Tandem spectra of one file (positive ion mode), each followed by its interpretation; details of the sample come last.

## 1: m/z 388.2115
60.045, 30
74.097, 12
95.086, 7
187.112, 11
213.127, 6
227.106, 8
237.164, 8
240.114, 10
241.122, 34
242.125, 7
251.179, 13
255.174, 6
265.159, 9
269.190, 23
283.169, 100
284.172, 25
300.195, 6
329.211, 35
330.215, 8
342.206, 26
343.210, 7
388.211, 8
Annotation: Ion C22H30NO5+, likely [M+H]+ of C22H29NO5; structure open. Likely class: Prenol lipids. tR 405 s.

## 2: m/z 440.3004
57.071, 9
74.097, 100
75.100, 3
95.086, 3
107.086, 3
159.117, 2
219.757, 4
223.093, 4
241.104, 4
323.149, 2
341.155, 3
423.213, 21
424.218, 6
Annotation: Ion formula probably C24H42NO6+. tR 406 s.

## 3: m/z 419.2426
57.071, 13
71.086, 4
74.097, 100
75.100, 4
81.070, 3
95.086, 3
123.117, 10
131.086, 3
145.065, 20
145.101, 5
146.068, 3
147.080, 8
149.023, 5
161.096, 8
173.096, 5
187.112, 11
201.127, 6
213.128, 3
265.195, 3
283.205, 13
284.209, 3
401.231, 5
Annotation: Ion C24H35O6+, likely [M+H]+ of C24H34O6; structure open. Some main peaks are unassigned, so the spectrum may be mixed. tR 407 s.

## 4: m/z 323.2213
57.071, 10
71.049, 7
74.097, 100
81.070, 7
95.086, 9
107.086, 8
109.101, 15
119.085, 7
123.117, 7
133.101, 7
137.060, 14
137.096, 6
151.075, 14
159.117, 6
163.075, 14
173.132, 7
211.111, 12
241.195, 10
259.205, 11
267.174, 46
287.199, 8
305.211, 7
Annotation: Ion C19H31O4+, likely [M+H]+ of C19H30O4; structure open. tR 409 s.

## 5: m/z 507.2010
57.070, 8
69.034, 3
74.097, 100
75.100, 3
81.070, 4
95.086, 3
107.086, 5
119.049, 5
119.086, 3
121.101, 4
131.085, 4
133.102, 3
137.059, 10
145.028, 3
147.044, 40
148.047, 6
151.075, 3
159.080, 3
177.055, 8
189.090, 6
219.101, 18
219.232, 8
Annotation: Composition C29H31O8+; not identified further. Some main peaks are unassigned, so the spectrum may be mixed. tR 409 s.

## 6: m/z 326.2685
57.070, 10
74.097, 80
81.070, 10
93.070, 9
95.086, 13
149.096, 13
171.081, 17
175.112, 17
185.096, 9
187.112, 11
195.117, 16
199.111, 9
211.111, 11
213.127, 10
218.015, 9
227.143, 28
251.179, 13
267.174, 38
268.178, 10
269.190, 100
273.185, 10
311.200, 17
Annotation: Ion formula probably C19H36NO3+. Some main peaks are unassigned, so the spectrum may be mixed. tR 409 s.

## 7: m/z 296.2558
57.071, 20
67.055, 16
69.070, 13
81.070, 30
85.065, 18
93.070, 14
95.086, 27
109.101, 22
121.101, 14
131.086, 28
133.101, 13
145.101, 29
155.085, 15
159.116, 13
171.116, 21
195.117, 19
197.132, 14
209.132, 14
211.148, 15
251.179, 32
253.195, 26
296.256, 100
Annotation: Composition C16H35NNaO2+; not identified further. Another ion of the same compound would help confirm this. tR 409 s.

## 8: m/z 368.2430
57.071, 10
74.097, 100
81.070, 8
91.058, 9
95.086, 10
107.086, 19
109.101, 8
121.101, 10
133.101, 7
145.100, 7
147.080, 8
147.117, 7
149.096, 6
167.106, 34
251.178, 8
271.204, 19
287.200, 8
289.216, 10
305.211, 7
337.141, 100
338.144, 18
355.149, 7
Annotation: Ion formula probably C20H34NO5+. tR 410 s.

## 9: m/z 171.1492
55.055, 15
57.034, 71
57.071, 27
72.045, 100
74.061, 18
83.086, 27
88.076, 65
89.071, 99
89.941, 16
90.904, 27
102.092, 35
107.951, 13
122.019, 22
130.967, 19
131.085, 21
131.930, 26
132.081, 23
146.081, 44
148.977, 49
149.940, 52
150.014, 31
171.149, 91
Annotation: Ion C9H19N2O+, likely [M+H]+ of C9H18N2O; structure open. tR 411 s.

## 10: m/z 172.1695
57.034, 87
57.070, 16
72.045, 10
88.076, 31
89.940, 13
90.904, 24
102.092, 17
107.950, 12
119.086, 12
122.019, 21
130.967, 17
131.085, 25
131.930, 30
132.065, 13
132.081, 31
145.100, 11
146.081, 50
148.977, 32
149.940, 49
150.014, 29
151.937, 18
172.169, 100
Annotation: Ion C10H22NO+, likely [M+H]+ of C10H21NO; structure open. Some main peaks are unassigned, so the spectrum may be mixed. tR 412 s.

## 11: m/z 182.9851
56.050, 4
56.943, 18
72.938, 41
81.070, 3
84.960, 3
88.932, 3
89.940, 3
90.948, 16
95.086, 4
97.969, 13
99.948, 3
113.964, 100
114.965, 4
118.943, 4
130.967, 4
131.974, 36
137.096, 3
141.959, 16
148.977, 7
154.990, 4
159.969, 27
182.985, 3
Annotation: Likely inorganic or metal-containing ion. tR 412 s.

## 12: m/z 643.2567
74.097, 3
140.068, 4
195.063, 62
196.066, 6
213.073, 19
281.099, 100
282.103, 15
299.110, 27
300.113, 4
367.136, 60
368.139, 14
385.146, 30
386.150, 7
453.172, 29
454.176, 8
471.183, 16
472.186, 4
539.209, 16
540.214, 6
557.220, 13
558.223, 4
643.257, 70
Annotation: Likely CC(O)CC(=O)OC(C)CC(=O)OC(C)CC(=O)OC(C)CC(=O)OC(C)CC(=O)OC(C)CC(=O)OC(C)CC(=O)O (C28H44O15, [M+Na]+). Likely class: Carboxylic acids and derivatives. tR 412 s.
Ranked candidates for C28H44O15 [M+Na]+: CC(O)CC(=O)OC(C)CC(=O)OC(C)CC(=O)OC(C)CC(=O)OC(C)CC(=O)OC(C)CC(=O)OC(C)CC(=O)O 80%; not listed 20%

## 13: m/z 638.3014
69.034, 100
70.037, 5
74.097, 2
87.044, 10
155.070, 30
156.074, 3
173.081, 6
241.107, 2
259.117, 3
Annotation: Likely CC(O)CC(=O)OC(C)CC(=O)OC(C)CC(=O)OC(C)CC(=O)OC(C)CC(=O)OC(C)CC(=O)OC(C)CC(=O)O (C28H44O15, [M+NH4]+). Likely class: Carboxylic acids and derivatives. tR 412 s.
Ranked candidates for C28H44O15 [M+NH4]+: CC(O)CC(=O)OC(C)CC(=O)OC(C)CC(=O)OC(C)CC(=O)OC(C)CC(=O)OC(C)CC(=O)OC(C)CC(=O)O 78%; not listed 22%

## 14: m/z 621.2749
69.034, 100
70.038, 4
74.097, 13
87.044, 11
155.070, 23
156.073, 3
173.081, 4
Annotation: Likely CC(O)CC(=O)OC(C)CC(=O)OC(C)CC(=O)OC(C)CC(=O)OC(C)CC(=O)OC(C)CC(=O)OC(C)CC(=O)O (C28H44O15, [M+H]+). Likely class: Carboxylic acids and derivatives. tR 413 s.
Ranked candidates for C28H44O15 [M+H]+: CC(O)CC(=O)OC(C)CC(=O)OC(C)CC(=O)OC(C)CC(=O)OC(C)CC(=O)OC(C)CC(=O)OC(C)CC(=O)O 74%; not listed 26%

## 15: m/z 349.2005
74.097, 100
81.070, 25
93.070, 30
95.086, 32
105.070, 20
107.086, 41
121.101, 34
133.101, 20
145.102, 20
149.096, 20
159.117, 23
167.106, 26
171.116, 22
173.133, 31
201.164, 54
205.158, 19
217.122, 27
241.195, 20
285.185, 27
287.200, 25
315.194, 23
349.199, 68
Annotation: Ion C20H29O5+, likely [M+H]+ of C20H28O5; structure open. tR 413 s.

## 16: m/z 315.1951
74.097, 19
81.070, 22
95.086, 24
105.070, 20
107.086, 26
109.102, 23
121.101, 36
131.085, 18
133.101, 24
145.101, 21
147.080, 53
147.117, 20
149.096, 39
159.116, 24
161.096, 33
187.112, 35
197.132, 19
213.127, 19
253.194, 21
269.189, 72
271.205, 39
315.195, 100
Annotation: Ion C20H27O3+, likely [M+H]+ of C20H26O3; structure open. Likely class: Prenol lipids. tR 413 s.

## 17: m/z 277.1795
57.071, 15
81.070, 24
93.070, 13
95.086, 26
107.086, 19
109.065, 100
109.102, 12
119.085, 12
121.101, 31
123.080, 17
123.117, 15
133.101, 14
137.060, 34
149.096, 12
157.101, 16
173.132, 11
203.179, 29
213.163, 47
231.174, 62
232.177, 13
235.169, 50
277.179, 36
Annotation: [M+H]+ of C17H24O3; best candidate, uncertain: 13-Keto-8(14)-Podocarpen-18-oic acid, CC1(C(=O)O)CCCC2(C)C3CCC(=O)C=C3CCC12. tR 414 s.
Ranked candidates for C17H24O3 [M+H]+: 13-Keto-8(14)-Podocarpen-18-oic acid, CC1(C(=O)O)CCCC2(C)C3CCC(=O)C=C3CCC12 59%; not listed 41%

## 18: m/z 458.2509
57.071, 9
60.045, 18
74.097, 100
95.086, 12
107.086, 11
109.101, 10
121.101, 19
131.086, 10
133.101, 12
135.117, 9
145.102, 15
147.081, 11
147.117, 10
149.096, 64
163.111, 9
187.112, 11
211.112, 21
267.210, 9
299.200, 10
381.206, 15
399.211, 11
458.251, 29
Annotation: Low-mass fragments fit 149.096 C10H13O+, 109.101 C8H13+, 107.086 C8H11+, 95.086 C7H11+. tR 415 s.

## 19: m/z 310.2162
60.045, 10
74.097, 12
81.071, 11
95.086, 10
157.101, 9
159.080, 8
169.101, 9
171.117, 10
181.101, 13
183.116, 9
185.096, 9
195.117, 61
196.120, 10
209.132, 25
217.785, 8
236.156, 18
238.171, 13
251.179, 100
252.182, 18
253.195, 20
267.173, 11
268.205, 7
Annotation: Ion formula probably C21H28NO+. tR 415 s.

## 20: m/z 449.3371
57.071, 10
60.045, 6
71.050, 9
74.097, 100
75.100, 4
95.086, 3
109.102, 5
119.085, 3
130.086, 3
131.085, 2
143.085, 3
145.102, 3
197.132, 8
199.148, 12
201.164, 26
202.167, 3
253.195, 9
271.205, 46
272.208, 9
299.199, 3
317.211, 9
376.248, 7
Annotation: Ion formula probably C26H45N2O4+. Another ion of the same compound would help confirm this. tR 415 s.

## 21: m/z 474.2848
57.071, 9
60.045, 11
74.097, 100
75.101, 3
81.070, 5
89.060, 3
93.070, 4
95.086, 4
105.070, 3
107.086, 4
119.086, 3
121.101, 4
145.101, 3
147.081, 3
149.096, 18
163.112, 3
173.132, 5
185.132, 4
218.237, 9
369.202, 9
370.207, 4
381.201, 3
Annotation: Low-mass fragments fit 149.096 C10H13O+. tR 415 s.

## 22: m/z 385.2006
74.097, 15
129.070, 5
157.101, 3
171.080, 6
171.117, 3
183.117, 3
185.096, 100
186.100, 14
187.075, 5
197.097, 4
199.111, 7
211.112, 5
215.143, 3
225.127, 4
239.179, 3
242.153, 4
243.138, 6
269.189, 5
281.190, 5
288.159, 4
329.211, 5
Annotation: Ion C23H29O5+, likely [M+H]+ of C23H28O5; structure open. tR 416 s.

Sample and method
Source given for the study: environmental samples
MS platform: Q Exactive HF
Preparation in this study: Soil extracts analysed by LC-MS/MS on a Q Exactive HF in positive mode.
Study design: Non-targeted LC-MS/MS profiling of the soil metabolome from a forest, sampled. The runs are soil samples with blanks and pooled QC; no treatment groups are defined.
Setting: forest
Method: positive mode LC-MS/MS, Q Exactive HF
Material: forest soil
Study: Tuebingen Forest Soil Meta-Metabolome
Accession: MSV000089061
